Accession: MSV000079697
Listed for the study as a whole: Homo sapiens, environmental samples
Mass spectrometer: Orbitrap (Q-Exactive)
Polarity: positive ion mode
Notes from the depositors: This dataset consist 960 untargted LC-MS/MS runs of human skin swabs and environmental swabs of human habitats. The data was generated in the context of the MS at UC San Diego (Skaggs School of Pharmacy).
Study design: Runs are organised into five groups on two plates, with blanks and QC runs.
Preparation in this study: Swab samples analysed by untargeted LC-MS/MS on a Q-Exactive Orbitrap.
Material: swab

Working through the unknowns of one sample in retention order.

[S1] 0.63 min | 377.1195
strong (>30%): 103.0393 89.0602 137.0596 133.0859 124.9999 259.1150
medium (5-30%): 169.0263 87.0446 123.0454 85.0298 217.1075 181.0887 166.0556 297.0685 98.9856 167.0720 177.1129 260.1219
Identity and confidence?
Small ions: 103.0393 C4H7O3+, 89.0602 C4H9O2+, 87.0446 C4H7O2+.

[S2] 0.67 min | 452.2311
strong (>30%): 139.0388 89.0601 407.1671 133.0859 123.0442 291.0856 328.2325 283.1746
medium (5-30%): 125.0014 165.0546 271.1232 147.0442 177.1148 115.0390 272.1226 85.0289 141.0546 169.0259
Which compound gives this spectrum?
Small ions: 141.0546 C7H9O3+, 139.0388 C7H7O3+, 123.0442 C7H7O2+, 115.0390 C5H7O3+, 89.0601 C4H9O2+, 85.0289 C4H5O2+.

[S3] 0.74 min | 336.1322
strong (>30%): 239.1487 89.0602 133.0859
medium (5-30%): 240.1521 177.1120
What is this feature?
Tentatively O=S(=O)(O)OCCOCCOCCOCCOCCO (C10H22O9S, [M+NH4]+).
Possible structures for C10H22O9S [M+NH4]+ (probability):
- O=S(=O)(O)OCCOCCOCCOCCOCCO 69%
- something else 31%
Peak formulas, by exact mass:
- 89.0602 = C4H9O2+
- 239.1487 = C10H23O6+ (H3NO3S lost)

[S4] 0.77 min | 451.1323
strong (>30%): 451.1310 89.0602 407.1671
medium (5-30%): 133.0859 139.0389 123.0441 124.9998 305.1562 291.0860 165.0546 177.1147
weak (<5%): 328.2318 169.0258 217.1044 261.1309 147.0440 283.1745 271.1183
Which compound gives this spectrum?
Small ions: 139.0389 C7H7O3+, 123.0441 C7H7O2+, 89.0602 C4H9O2+.

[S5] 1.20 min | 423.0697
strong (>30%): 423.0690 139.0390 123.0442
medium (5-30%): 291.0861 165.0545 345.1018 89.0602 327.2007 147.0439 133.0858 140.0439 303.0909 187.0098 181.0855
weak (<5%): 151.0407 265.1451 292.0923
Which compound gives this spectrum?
Small ions: 139.0390 C7H7O3+, 123.0442 C7H7O2+, 89.0602 C4H9O2+.

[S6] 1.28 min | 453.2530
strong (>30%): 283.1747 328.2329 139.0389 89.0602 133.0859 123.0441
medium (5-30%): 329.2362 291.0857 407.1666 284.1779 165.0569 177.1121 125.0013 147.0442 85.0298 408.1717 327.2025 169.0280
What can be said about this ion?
Small ions: 139.0389 C7H7O3+, 123.0441 C7H7O2+, 89.0602 C4H9O2+.

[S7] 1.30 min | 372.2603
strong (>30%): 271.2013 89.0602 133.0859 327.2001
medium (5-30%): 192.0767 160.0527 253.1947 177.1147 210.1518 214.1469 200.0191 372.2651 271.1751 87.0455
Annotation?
Ion formula C16H38NO8+; adduct and structure open. This scan alone may not settle the call.

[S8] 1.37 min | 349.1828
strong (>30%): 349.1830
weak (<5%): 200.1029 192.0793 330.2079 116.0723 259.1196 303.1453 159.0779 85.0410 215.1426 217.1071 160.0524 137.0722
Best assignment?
Ion formula C14H30NaO8+; adduct and structure open. Another ion of the same compound would help confirm this.

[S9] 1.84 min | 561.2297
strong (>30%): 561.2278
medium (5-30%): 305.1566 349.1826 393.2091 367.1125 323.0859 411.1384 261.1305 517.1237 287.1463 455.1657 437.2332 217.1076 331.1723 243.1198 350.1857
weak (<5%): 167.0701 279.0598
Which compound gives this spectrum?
Tentative composition C20H43NaO14P+.
Peak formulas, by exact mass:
- 167.0701 = C9H11O3+
- 217.1076 = C10H17O5+
- 243.1198 = C10H20NaO5+
- 261.1305 = C10H22NaO6+
- 279.0598 = C8H17NaO7P+
- 287.1463 = C12H24NaO6+
- 305.1566 = C12H26NaO7+
- 323.0859 = C10H21NaO8P+
- 331.1723 = C14H28NaO7+
- 349.1826 = C14H30NaO8+
- 367.1125 = C12H25NaO9P+
- 393.2091 = C16H34NaO9+
- 411.1384 = C14H29NaO10P+
- 561.2278 = C20H43NaO14P+ (precursor)

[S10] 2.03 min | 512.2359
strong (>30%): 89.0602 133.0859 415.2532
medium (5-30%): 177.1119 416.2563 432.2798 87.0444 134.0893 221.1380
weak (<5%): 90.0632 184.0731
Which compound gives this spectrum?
Likely O=S(=O)(O)OCCOCCOCCOCCOCCOCCOCCOCCOCCO (C18H38O13S, [M+NH4]+). Likely class: Organic sulfuric acids and derivatives.
Possible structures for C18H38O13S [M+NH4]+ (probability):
- O=S(=O)(O)OCCOCCOCCOCCOCCOCCOCCOCCOCCO 71%
- something else 29%
Peak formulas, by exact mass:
- 87.0444 = C4H7O2+
- 89.0602 = C4H9O2+ (piece *CCOCCO)
- 221.1380 = C10H21O5+ (piece *CCOCCOCCOCCOCCO)
- 415.2532 = C18H39O10+ (piece *OCCOCCOCCOCCOCCOCCOCCOCCOCCO)

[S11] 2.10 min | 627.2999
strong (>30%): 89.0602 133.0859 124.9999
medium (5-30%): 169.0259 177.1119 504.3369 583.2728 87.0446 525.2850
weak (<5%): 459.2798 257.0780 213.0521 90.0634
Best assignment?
Likely formula C24H51O16P ([M+H]+, ion C24H52O16P+). Likely class: Organic phosphoric acids and derivatives.
Possible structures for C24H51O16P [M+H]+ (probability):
- O=P(O)(OCCOCCOCCOCCOCCOCCO)OCCOCCOCCOCCOCCOCCO (in silico) 7%
- O=P(O)(O)OCCOCCOCCOCCOCCOCCOCCOCCOCCOCCOCCOCCO (in silico) 7%
- something else 86%
Peak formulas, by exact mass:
- 87.0446 = C4H7O2+
- 89.0602 = C4H9O2+
- 124.9999 = C2H6O4P+
- 169.0259 = C4H10O5P+
- 213.0521 = C6H14O6P+
- 257.0780 = C8H18O7P+
- 459.2798 = C20H43O11+
- 583.2728 = C22H48O15P+ (C2H4O lost)

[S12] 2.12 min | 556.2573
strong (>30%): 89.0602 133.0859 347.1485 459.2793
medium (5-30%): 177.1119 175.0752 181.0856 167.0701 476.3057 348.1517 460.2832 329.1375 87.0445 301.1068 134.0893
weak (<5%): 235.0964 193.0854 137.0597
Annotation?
Small ions: 89.0602 C4H9O2+, 87.0445 C4H7O2+.

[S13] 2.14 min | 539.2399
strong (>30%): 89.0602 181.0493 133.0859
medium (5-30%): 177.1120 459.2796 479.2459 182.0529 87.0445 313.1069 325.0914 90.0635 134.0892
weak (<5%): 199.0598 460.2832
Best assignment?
Small ions: 89.0602 C4H9O2+, 87.0445 C4H7O2+.

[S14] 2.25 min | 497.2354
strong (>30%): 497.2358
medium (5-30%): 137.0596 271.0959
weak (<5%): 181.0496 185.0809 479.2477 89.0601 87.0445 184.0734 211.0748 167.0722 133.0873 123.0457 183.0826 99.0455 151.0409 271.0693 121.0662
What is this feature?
Tentative composition C20H42KO11+. Another ion of the same compound would help confirm this.
Peak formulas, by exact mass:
- 87.0445 = C4H7O2+
- 89.0601 = C4H9O2+
- 137.0596 = C8H9O2+
- 181.0496 = C9H9O4+
- 185.0809 = C9H13O4+
- 211.0748 = C14H11O2+
- 497.2358 = C20H42KO11+ (precursor)

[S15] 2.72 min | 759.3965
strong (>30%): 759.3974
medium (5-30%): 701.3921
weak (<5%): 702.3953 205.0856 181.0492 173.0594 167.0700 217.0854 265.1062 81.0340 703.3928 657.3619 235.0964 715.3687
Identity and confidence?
Formula candidates: C41H59O13+ (95% of fragment height). Small ions: 81.0340 C5H5O+.

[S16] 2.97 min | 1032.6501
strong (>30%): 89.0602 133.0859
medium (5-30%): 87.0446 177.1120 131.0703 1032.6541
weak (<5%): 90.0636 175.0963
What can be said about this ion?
Small ions: 131.0703 C6H11O3+, 89.0602 C4H9O2+, 87.0446 C4H7O2+.

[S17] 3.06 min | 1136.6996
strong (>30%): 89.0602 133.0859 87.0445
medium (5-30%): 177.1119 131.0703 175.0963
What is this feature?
Tentatively OCCOCCOCCOCCOCCOCCOCCOCCOCCOCCOCCOCCOCCOCCOCCOCCOCCOCCOCCOCCOCCOCCOCCOCCOCCO (C50H102O26, [M+NH4]+).
Possible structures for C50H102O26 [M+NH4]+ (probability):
- OCCOCCOCCOCCOCCOCCOCCOCCOCCOCCOCCOCCOCCOCCOCCOCCOCCOCCOCCOCCOCCOCCOCCOCCOCCO 67%
- something else 33%
Peak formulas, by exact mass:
- 87.0445 = C4H7O2+
- 89.0602 = C4H9O2+
- 131.0703 = C6H11O3+
- 175.0963 = C8H15O4+

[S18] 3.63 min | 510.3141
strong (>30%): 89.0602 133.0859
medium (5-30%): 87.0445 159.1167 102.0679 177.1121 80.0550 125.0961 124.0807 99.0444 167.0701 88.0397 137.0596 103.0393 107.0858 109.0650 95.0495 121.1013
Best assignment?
Small ions: 159.1167 C12H15+, 125.0961 C8H13O+, 121.1013 C9H13+, 109.0650 C7H9O+, 107.0858 C8H11+, 103.0393 C4H7O3+, 99.0444 C5H7O2+, 95.0495 C6H7O+, 89.0602 C4H9O2+, 88.0397 C3H6NO2+, 87.0445 C4H7O2+.

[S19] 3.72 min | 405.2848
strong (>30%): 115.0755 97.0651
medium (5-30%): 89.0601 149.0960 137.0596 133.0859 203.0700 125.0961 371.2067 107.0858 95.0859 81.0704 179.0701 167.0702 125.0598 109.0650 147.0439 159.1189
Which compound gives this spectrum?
Tentative composition C21H41O7+. This scan alone may not settle the call.
Peak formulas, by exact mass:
- 81.0704 = C6H9+
- 89.0601 = C4H9O2+
- 95.0859 = C7H11+
- 97.0651 = C6H9O+
- 107.0858 = C8H11+
- 109.0650 = C7H9O+
- 115.0755 = C6H11O2+
- 125.0598 = C7H9O2+
- 125.0961 = C8H13O+
- 137.0596 = C8H9O2+
- 147.0439 = C9H7O2+
- 149.0960 = C10H13O+
- 167.0702 = C9H11O3+
- 179.0701 = C10H11O3+

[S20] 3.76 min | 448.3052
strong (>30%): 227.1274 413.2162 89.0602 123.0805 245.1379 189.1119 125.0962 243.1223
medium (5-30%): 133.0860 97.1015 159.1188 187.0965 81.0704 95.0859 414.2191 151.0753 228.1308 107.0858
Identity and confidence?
Small ions: 125.0962 C8H13O+, 123.0805 C8H11O+, 107.0858 C8H11+, 97.1015 C7H13+, 95.0859 C7H11+, 89.0602 C4H9O2+, 81.0704 C6H9+.

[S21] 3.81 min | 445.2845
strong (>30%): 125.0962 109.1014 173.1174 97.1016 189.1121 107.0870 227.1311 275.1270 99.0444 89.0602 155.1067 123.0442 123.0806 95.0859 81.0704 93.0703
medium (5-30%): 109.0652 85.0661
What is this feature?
Small ions: 173.1174 C9H17O3+, 155.1067 C9H15O2+, 125.0962 C8H13O+, 123.0806 C8H11O+, 123.0442 C7H7O2+, 109.1014 C8H13+, 109.0652 C7H9O+, 99.0444 C5H7O2+, 97.1016 C7H13+, 95.0859 C7H11+, 93.0703 C7H9+, 89.0602 C4H9O2+, 81.0704 C6H9+.

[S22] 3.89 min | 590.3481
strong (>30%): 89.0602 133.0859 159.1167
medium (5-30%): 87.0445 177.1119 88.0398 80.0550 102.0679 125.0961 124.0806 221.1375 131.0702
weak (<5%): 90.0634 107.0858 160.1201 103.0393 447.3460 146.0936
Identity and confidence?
Small ions: 159.1167 C12H15+, 131.0702 C6H11O3+, 125.0961 C8H13O+, 89.0602 C4H9O2+, 88.0398 C3H6NO2+, 87.0445 C4H7O2+.

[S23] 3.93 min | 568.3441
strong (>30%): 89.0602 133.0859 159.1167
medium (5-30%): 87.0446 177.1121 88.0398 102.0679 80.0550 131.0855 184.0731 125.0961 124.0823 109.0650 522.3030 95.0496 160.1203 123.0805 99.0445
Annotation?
Small ions: 159.1167 C12H15+, 131.0855 C10H11+, 125.0961 C8H13O+, 123.0805 C8H11O+, 109.0650 C7H9O+, 99.0445 C5H7O2+, 95.0496 C6H7O+, 89.0602 C4H9O2+, 88.0398 C3H6NO2+, 87.0446 C4H7O2+.

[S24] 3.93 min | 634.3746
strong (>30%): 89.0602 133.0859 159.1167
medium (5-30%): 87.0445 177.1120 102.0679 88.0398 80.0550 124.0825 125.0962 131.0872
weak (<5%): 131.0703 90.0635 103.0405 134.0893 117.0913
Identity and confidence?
Small ions: 159.1167 C12H15+, 125.0962 C8H13O+, 89.0602 C4H9O2+, 88.0398 C3H6NO2+, 87.0445 C4H7O2+.

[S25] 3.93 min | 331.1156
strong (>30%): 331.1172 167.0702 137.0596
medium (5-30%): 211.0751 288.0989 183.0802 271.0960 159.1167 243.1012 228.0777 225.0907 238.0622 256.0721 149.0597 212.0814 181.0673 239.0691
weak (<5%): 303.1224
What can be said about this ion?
Likely formula C18H18O6 ([M+H]+, ion C18H19O6+).
Peak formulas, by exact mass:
- 137.0596 = C8H9O2+
- 149.0597 = C9H9O2+
- 159.1167 = C12H15+
- 167.0702 = C9H11O3+
- 183.0802 = C13H11O+
- 211.0751 = C14H11O2+
- 225.0907 = C15H13O2+
- 228.0777 = C14H12O3+•
- 238.0622 = C15H10O3+•
- 243.1012 = C15H15O3+ (C3H4O3 lost)
- 256.0721 = C15H12O4+•
- 271.0960 = C16H15O4+ (C2H4O2 lost)
- 288.0989 = C16H16O5+•
- 303.1224 = C17H19O5+ (CO lost)
- 331.1172 = C18H19O6+ (precursor)
